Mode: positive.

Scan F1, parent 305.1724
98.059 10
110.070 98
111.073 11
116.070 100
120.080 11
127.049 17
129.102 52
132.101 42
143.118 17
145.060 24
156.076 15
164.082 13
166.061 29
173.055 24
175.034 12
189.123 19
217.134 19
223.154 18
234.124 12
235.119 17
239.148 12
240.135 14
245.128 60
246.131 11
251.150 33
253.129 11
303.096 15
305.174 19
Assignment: Mass differences fit C6H10O5 to 143.118. Small ions: 116.070 C5H10NO2+. tR 1.7 min.

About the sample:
Organism or sample type: Photorhabdus or Xenorhabdus
MS platform: impact
Preparation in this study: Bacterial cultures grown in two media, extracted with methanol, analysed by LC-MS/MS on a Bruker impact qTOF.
Material: bacterial culture extract
Method: Bruker impact qTOF LC-MS/MS
Extract: methanol
Title: PhotoXeno Thai screen
